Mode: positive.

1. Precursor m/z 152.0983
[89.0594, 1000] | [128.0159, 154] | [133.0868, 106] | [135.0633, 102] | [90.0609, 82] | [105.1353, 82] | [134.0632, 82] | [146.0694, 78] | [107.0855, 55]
Formula: undetermined. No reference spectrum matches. RT 35 s.

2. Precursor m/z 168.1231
[151.0953, 1000] (C6H15O4+ (NH3 lost)) | [89.0593, 544] (C4H9O2+ from *CCOCCO) | [84.9579, 193] | [133.0889, 115] | [143.9996, 95] | [125.9872, 81] | [168.1220, 71] (precursor) | [152.0978, 67] | [87.0384, 65] | [105.0303, 64] | [162.0062, 62] | [107.0714, 60] | [120.9768, 60] | [118.9626, 49] | [152.0782, 48] | [130.9862, 42] | [112.0713, 32] | [154.1409, 30]
Likely Triethylene glycol, OCCOCCOCCO (C6H14O4, [M+NH4]+). Class: Organooxygen compounds. A better scan would help confirm this. RT 35 s.
Possible structures for C6H14O4 [M+NH4]+ (probability): Triethylene glycol, OCCOCCOCCO, p=77% | not listed, p=23%

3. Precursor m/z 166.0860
[120.0806, 1000] (C8H10N+ phenylalanine immonium) | [166.0873, 375] (precursor) | [84.9591, 181] | [131.0499, 100] (C9H7O+ (H2O + NH3 lost)) | [162.0046, 74] | [125.9847, 59] | [103.0537, 52] (C8H7+ (CH5NO2 lost)) | [143.9965, 49] | [124.0886, 41] | [121.0800, 34] | [102.9707, 27]
Likely Phenylalanine, NC(Cc1ccccc1)C(=O)O (C9H11NO2, [M+H]+). Class: Carboxylic acids and derivatives. RT 48 s.
Possible structures for C9H11NO2 [M+H]+ (probability): Phenylalanine, NC(Cc1ccccc1)C(=O)O, p=89% | not listed, p=11%

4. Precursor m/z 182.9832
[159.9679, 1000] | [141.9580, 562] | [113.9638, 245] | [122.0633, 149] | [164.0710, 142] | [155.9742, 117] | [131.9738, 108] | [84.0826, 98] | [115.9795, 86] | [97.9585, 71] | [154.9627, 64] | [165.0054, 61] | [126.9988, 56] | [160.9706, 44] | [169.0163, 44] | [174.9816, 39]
Likely inorganic or metal-containing ion. RT 53 s.

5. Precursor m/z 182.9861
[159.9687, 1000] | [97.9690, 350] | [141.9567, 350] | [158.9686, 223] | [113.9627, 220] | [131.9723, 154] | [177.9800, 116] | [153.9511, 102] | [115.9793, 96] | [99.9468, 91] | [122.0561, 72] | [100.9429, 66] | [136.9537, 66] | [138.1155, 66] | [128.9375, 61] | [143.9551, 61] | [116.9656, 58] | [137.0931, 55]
Likely inorganic or metal-containing ion. RT 58 s.

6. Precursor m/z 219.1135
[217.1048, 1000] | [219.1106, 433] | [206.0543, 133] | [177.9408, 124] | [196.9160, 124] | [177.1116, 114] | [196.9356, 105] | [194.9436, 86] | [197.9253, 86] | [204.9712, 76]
Best ion formula, uncertain: C12H15N2O2+. A better scan would help confirm this. RT 99 s.

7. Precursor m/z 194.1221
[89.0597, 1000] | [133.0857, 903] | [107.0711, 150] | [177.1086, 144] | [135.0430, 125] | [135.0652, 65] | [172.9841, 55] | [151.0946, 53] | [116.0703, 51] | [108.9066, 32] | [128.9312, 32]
Small ions: 89.0597 C4H9O2+. Formula: undetermined. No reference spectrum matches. RT 103 s.

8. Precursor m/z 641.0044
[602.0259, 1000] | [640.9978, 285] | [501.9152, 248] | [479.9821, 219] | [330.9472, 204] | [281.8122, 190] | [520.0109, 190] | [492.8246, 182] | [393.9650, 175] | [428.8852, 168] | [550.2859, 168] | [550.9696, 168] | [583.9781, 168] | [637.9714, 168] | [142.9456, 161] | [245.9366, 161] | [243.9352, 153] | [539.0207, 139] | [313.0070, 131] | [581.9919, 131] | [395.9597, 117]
Likely inorganic or metal-containing ion. RT 105 s.

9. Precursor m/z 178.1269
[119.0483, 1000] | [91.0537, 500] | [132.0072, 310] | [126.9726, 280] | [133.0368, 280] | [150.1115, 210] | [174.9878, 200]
Formula: undetermined. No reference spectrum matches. RT 110 s.

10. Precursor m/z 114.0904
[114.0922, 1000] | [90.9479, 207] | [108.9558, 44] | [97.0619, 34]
Likely inorganic or metal-containing ion. A better scan would help confirm this. RT 113 s.

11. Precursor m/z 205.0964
[188.0695, 1000] (C11H10NO2+ (NH3 lost)) | [146.0614, 580] | [189.0738, 280] | [205.0953, 169] (precursor) | [188.0223, 96] | [144.0827, 83] | [159.0936, 81] | [115.0541, 77] (C9H7+ (C2H6N2O2 lost)) | [173.0849, 67] | [117.0682, 54] | [144.0410, 54] | [160.0544, 48] | [149.1309, 46] | [182.9125, 46] | [132.0838, 42] | [130.0679, 40] | [160.0918, 38] | [187.1348, 31]
Likely Tryptophan, NC(Cc1c[nH]c2ccccc12)C(=O)O (C11H12N2O2, [M+H]+). Class: Indoles and derivatives. A better scan would help confirm this. RT 114 s.
Possible structures for C11H12N2O2 [M+H]+ (probability): Tryptophan, NC(Cc1c[nH]c2ccccc12)C(=O)O, p=87% | not listed, p=13%

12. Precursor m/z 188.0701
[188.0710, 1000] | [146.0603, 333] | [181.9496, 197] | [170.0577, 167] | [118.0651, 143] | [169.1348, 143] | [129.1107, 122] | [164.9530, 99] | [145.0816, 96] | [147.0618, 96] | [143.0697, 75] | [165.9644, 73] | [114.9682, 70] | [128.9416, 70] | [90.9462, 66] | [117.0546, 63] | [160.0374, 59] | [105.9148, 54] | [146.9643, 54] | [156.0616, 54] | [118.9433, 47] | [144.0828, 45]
Composition C11H10NO2+; not identified further. RT 115 s.

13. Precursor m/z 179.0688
[119.0471, 1000] (C6H8NaO+ (C2H4O2 lost)) | [91.0521, 426]
Best ion formula, uncertain: C8H12NaO3+. A better scan would help confirm this. RT 119 s.

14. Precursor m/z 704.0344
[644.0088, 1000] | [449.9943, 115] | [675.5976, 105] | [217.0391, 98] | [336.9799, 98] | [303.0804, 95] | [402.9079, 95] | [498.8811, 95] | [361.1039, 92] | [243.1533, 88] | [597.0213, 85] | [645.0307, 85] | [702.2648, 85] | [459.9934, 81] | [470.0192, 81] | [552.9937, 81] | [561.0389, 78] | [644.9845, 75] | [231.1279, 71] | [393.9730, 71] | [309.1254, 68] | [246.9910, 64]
Formula candidates: C19H22F3NO22P+ (91% of fragment height); C18H21F3N3O21S+ (91% of fragment height). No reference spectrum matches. RT 122 s.

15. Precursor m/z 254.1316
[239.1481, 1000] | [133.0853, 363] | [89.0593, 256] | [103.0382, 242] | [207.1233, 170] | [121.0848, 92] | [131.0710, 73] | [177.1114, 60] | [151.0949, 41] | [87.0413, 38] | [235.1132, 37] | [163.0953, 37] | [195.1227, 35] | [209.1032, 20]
Small ions: 121.0848 C5H13O3+. Formula: undetermined. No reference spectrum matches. RT 127 s.

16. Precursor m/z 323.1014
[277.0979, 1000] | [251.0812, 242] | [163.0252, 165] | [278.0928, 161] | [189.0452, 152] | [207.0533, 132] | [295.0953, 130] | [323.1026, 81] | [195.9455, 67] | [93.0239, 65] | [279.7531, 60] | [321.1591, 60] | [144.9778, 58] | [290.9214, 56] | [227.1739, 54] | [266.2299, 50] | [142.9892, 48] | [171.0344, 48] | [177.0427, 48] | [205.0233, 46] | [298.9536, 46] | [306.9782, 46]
Likely metal adduct ion. RT 127 s.

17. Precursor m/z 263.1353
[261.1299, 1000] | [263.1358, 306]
Best ion formula, uncertain: C12H20N2NaO3+. Another ion of the same compound would help confirm this. RT 127 s.

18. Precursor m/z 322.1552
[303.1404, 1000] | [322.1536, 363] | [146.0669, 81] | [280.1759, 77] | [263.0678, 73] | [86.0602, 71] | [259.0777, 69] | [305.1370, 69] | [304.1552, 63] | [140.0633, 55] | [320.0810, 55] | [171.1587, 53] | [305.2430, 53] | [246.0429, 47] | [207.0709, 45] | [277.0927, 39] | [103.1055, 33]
Best ion formula, uncertain: C19H20N3O2+. A better scan would help confirm this. RT 133 s.

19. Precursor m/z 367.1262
[321.1193, 1000] (C17H16F3N2O+ (CH2O2 lost)) | [322.1255, 333] | [251.0759, 327] | [277.0862, 155] | [207.0493, 139] | [89.0595, 116] | [171.1379, 108] | [365.1742, 108] | [191.0731, 98] | [161.1105, 95] | [230.0786, 95] | [355.1986, 90] | [189.0407, 80] | [262.8823, 72] | [233.0654, 70] | [175.0771, 67] (C8H12FO3+) | [224.8832, 64] | [319.9308, 64] | [145.0124, 59] | [233.1741, 59] | [337.2011, 59] | [347.1757, 57]
Best ion formula, uncertain: C18H18F3N2O3+. RT 139 s.

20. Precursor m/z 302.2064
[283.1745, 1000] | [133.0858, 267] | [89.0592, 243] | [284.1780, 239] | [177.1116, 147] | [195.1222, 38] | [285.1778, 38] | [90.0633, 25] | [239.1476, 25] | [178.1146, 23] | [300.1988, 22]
Probably not a sample metabolite as such: magnesium adduct ion, MgC16H31O2Na+. RT 140 s.

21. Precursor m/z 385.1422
[385.1398, 1000] (precursor) | [237.0576, 976] (C12H13O3S+) | [326.1066, 359] (C15H20NO5S+ (C2H5NO lost)) | [181.0861, 346] (C10H13O3+) | [314.1010, 270] | [238.0632, 180] | [194.0394, 140] (C10H10O2S+•) | [225.0580, 130] (C11H13O3S+) | [264.1245, 105] (C11H22NO4S+) | [206.0860, 93] | [280.0965, 86] (C17H14NO3+) | [205.0912, 80] | [195.0531, 68] | [326.0658, 66] | [191.0909, 59] (C8H15O5+) | [189.0573, 58] (C8H13O3S+) | [202.0910, 58] | [196.0547, 55] | [234.1157, 46] (C10H20NO3S+) | [343.9890, 46] | [222.0279, 45] | [165.0304, 43]
Best ion formula, uncertain: C17H25N2O6S+. A better scan would help confirm this. RT 141 s.

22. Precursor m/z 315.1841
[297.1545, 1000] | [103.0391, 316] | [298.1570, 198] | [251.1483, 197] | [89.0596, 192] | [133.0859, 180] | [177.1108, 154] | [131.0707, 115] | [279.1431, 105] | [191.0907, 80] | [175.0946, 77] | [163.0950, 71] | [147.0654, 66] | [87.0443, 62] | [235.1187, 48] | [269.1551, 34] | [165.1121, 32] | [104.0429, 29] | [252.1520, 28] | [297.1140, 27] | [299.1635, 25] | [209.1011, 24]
Probably not a sample metabolite as such: magnesium adduct ion, MgC15H31O3S+. RT 141 s.

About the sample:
Source: Homo sapiens
Mass spectrometer: maXis impact HD
Preparation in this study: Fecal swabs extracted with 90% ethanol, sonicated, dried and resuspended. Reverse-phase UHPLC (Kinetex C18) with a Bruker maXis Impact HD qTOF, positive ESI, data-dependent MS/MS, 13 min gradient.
Extract: 90% ethanol-water
Method: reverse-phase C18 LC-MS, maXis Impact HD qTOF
Material: stool (fecal swab)
Study: American Gut Phase 1 - Metabolomics
Keywords: human, stool, fecal, metabolome
MassIVE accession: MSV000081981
